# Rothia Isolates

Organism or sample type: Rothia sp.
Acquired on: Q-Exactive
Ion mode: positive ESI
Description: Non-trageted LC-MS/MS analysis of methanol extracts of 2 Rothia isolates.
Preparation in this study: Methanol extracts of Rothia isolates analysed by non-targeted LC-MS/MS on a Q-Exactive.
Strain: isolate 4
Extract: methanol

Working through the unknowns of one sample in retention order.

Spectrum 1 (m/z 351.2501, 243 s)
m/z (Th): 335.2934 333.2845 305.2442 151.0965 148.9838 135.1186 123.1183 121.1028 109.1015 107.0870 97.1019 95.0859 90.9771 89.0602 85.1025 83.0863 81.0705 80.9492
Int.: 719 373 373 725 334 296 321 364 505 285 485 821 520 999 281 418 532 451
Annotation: Neutral losses: CH2O2 to 305.2442. By mass alone: 151.0965 C6H15O4+, 109.1015 C8H13+, 95.0859 C7H11+, 89.0602 C4H9O2+, 81.0705 C6H9+. Possible markers: 89.0602 (polyethylene glycol unit). Formula: undetermined. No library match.

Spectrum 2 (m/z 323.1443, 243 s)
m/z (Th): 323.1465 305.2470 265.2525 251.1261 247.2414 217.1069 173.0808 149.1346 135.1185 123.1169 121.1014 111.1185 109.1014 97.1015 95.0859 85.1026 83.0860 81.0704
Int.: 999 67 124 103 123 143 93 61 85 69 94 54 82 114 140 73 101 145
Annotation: By mass alone: 123.1169 C9H15+, 121.1014 C9H13+, 109.1014 C8H13+, 97.1015 C7H13+, 95.0859 C7H11+, 83.0860 C6H11+, 81.0704 C6H9+. Tentative formulas, best first: C12H23N2O8+ 0.16. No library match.

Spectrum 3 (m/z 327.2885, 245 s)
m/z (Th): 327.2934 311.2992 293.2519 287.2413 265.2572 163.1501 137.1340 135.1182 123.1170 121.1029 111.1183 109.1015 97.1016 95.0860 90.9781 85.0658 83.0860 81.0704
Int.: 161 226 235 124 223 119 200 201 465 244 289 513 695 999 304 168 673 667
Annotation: Tentative formulas, best first: C20H39O3+ 0.61. Assuming C20H39O3+: peaks explained: 123.1170 C9H15+, 109.1015 C8H13+, 97.1016 C7H13+, 95.0860 C7H11+, 83.0860 C6H11+, 81.0704 C6H9+. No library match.

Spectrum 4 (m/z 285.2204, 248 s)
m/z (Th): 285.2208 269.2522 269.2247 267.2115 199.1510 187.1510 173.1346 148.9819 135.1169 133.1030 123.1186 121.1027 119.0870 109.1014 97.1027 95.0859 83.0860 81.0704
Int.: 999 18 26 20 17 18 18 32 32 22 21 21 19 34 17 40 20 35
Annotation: Tentative formulas, best first: C20H29O+ 0.72. Assuming C20H29O+: assigned ions: 267.2115 C20H27+, 135.1169 C10H15+, 109.1014 C8H13+, 95.0859 C7H11+, 83.0860 C6H11+, 81.0704 C6H9+. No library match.

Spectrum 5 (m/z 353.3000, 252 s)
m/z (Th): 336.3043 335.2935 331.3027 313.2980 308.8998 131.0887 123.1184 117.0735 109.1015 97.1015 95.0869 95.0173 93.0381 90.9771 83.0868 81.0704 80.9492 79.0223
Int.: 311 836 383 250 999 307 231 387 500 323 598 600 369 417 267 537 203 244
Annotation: By mass alone: 109.1015 C8H13+, 97.1015 C7H13+, 81.0704 C6H9+. Formula: undetermined. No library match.

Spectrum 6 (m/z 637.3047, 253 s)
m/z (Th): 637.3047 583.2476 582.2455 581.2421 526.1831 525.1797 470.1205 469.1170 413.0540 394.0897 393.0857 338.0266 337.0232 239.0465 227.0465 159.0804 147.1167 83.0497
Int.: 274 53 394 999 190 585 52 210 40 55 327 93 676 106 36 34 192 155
assignment: [C33H51O8P2+ (precursor)] - - [C29H43O8P2+ (loss of C4H8)] - [C25H35O8P2+ (loss of C8H16)] - [C21H27O8P2+ (loss of C12H24)] - - [C15H23O8P2+] - [C11H15O8P2+] [C11H12O4P+] - - [C11H15+] [C5H7O+]
Annotation: Tentative composition C33H51O8P2+.
Candidates for C33H50O8P2 [M+H]+, with the chance of each: CC(C)(C)c1ccc(OP2(=O)OCC3(CO2)COP(=O)(Oc2ccc(C(C)(C)C)cc2C(C)(C)C)OC3)c(C(C)(C)C)c1 (0.47) | none of these (0.53)

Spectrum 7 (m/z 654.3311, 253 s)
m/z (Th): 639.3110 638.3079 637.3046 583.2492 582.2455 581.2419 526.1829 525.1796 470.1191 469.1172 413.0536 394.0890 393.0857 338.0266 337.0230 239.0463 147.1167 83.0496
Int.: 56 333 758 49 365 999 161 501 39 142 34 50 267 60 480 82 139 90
assignment: - - [C33H51O8P2+ (loss of NH3)] - - [C29H43O8P2+ (loss of C4H11N)] - [C25H35O8P2+ (loss of C8H19N)] - [C21H27O8P2+ (loss of C12H27N)] - - [C15H23O8P2+] - [C11H15O8P2+] [C11H12O4P+] [C11H15+] [C5H7O+]
Annotation: Tentatively CC(C)(C)c1ccc(OP2(=O)OCC3(CO2)COP(=O)(Oc2ccc(C(C)(C)C)cc2C(C)(C)C)OC3)c(C(C)(C)C)c1 (C33H50O8P2, [M+NH4]+).
Candidates for C33H50O8P2 [M+NH4]+, with the chance of each: CC(C)(C)c1ccc(OP2(=O)OCC3(CO2)COP(=O)(Oc2ccc(C(C)(C)C)cc2C(C)(C)C)OC3)c(C(C)(C)C)c1 (0.64) | none of these (0.36)

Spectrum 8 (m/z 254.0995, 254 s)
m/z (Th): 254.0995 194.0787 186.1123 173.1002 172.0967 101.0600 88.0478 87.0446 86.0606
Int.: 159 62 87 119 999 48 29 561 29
assignment: [C10H17NNaO5+ (precursor)] [C8H13NNaO3+ (loss of C2H4O2)] [C9H16NO3+ (loss of CHNaO2)] - [C8H14NO3+ (loss of C2H3NaO2)] [C5H9O2+ (loss of C5H8NNaO3)] - [C4H7O2+ (loss of C6H10NNaO3)] -
Annotation: Tentatively 2-[acetyl(2-acetyloxyethyl)amino]ethyl acetate, CC(=O)OCCN(CCOC(C)=O)C(C)=O (C10H17NO5, [M+Na]+). Class: Carboxylic acids and derivatives.
Candidates for C10H17NO5 [M+Na]+, with the chance of each: 2-[acetyl(2-acetyloxyethyl)amino]ethyl acetate, CC(=O)OCCN(CCOC(C)=O)C(C)=O (0.65) | none of these (0.35)

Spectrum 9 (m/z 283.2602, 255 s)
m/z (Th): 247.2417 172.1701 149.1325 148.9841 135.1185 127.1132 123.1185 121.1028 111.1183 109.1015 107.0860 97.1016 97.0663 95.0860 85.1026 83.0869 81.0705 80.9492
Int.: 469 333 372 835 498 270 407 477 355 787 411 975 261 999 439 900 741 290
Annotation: By mass alone: 81.0705 C6H9+. Formula: undetermined. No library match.

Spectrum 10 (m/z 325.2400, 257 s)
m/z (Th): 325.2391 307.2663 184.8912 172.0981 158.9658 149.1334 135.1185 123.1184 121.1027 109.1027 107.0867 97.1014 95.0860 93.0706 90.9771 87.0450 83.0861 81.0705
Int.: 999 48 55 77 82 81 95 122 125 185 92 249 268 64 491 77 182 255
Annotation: By mass alone: 97.1014 C7H13+, 95.0860 C7H11+, 83.0861 C6H11+, 81.0705 C6H9+. Formula: undetermined. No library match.

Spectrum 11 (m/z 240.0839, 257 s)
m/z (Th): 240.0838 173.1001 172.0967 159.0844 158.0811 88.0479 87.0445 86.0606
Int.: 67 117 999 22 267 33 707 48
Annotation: By mass alone: 172.0967 C8H14NO3+, 158.0811 C7H12NO3+, 87.0445 C4H7O2+. Tentative formulas, best first: C9H15NNaO5+ 0.32. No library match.

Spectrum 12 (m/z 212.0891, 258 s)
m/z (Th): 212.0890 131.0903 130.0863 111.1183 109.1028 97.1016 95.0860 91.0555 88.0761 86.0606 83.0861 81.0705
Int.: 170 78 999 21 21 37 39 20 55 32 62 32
assignment: [C8H15NNaO4+ (precursor)] - [C6H12NO2+ (loss of C2H3NaO2)] - - - - - [C4H10NO+ (loss of C4H5NaO3)] - [C6H11+ (loss of C2H4NNaO4)] -
Annotation: C8H15NNaO4+; most likely C8H15NO4 as [M+Na]+. No structure assigned. Class: Carboxylic acids and derivatives.
Candidates for C8H15NO4 [M+Na]+, with the chance of each: CC(=O)OCCN(CCO)C(C)=O (in silico) (0.15) | none of these (0.85)

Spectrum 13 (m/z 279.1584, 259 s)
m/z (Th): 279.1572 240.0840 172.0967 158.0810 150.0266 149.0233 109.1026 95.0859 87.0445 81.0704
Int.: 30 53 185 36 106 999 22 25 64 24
assignment: [C16H23O4+ (precursor)] - - - - [C8H5O3+ (loss of C8H18O)] - - [C4H7O2+ (loss of C12H16O2)] -
Annotation: C16H23O4+; most likely C16H22O4 as [M+H]+. No structure assigned. Class: Benzene and substituted derivatives.
Candidates for C16H22O4 [M+H]+, with the chance of each: Dibutyl phthalate, CCCCOC(=O)c1ccccc1C(=O)OCCCC (0.26) | Diisobutyl phthalate, CC(C)COC(=O)c1ccccc1C(=O)OCC(C)C (0.03) | none of these (0.71)

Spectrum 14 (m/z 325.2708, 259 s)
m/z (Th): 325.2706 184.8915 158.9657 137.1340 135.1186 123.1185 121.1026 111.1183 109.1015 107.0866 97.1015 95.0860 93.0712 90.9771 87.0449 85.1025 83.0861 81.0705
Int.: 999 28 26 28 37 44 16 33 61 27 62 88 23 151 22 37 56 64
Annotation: By mass alone: 109.1015 C8H13+, 97.1015 C7H13+, 95.0860 C7H11+, 83.0861 C6H11+, 81.0705 C6H9+. Formula: undetermined. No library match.

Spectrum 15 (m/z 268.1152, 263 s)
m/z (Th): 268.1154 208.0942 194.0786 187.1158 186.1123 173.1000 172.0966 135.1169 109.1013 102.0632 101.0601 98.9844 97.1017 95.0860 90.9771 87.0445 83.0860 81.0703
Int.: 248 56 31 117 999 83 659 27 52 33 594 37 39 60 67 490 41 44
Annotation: By mass alone: 172.0966 C8H14NO3+, 109.1013 C8H13+, 101.0601 C5H9O2+, 95.0860 C7H11+, 87.0445 C4H7O2+. Formula: undetermined. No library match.

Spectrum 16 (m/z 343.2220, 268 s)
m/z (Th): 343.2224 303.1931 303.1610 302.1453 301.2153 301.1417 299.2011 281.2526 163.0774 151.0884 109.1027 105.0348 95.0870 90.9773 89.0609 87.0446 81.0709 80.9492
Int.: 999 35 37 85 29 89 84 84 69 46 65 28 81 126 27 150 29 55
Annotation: Tentative composition C17H31N2O5+. This spectrum alone may not be enough to confirm it.

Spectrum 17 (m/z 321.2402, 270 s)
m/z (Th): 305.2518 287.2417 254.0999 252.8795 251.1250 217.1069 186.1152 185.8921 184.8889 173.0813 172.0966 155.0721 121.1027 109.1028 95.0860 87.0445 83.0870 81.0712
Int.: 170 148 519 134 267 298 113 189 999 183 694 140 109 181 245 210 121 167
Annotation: By mass alone: 95.0860 C7H11+, 87.0445 C4H7O2+. Formula: undetermined. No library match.

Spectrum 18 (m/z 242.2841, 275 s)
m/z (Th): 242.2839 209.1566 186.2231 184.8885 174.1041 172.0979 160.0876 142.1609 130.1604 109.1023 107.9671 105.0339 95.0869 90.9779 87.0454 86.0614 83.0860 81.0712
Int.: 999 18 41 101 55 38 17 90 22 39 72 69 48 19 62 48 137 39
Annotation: Tentative composition C16H36N+.

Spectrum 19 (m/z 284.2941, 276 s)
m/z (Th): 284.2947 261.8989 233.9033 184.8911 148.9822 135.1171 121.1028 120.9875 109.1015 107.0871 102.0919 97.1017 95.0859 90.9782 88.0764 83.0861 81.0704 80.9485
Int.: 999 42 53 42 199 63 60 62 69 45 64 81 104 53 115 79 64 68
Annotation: Tentative composition C18H38NO+.

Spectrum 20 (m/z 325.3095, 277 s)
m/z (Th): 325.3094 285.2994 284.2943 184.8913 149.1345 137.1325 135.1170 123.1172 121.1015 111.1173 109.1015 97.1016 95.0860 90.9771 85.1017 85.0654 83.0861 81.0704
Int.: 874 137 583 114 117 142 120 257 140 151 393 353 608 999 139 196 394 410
assignment: [C21H41O2+ (precursor)] - - - - [C10H17+ (loss of C11H24O2)] [C10H15+ (loss of C11H26O2)] [C9H15+] [C9H13+] [C8H15+] [C8H13+] [C7H13+] [C7H11+] - [C6H13+] [C5H9O+] [C6H11+] [C6H9+]
Annotation: Composition C21H41O2+; not identified further. This scan alone may not settle the call.

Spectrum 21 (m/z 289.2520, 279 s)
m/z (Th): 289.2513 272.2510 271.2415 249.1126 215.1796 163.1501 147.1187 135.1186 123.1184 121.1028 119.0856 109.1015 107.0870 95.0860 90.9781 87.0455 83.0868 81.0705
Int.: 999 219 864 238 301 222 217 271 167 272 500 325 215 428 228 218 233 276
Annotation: Composition C20H33O+; not identified further. This scan alone may not settle the call.

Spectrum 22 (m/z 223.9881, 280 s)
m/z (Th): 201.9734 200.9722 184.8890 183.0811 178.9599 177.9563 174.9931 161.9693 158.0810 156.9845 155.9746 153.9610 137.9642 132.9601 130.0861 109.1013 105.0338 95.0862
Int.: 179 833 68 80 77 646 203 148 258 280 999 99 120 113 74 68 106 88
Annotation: Likely inorganic or metal-containing ion.

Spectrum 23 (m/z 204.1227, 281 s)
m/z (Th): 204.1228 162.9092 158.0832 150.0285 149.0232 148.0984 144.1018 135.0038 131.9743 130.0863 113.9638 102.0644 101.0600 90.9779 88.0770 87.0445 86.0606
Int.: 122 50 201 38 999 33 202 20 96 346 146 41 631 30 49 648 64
assignment: [C9H18NO4+ (precursor)] - - - - - [C7H14NO2+ (loss of C2H4O2)] - - [C6H12NO2+ (loss of C3H6O2)] - - [C5H9O2+ (loss of C4H9NO2)] - - [C4H7O2+ (loss of C5H11NO2)] [C4H8NO+ (loss of C5H10O3)]
Annotation: Composition C9H18NO4+; not identified further. Class: Carboxylic acids and derivatives.

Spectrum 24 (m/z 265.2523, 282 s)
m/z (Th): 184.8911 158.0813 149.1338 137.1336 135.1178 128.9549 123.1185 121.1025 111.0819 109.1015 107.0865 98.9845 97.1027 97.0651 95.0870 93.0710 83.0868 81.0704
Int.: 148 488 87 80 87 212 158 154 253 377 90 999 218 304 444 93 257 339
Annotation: By mass alone: 109.1015 C8H13+, 97.0651 C6H9O+, 81.0704 C6H9+. Formula: undetermined. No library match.

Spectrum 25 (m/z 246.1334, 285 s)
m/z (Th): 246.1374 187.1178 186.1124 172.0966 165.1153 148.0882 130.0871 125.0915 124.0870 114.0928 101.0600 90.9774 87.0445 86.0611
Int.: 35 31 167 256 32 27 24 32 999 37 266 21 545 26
assignment: - - [C9H16NO3+ (loss of C2H4O2)] [C8H14NO3+ (loss of C3H6O2)] - - - - - - [C5H9O2+ (loss of C6H11NO3)] - [C4H7O2+ (loss of C7H13NO3)] -
Annotation: C11H20NO5+; most likely C11H19NO5 as [M+H]+. No structure assigned. Class: Carboxylic acids and derivatives.
Candidates for C11H19NO5 [M+H]+, with the chance of each: CCC(=O)OCCN(CCOC(C)=O)C(C)=O (in silico) (0.14) | CCC(=O)N(CCOC(C)=O)CCOC(C)=O (in silico) (0.05) | none of these (0.81)
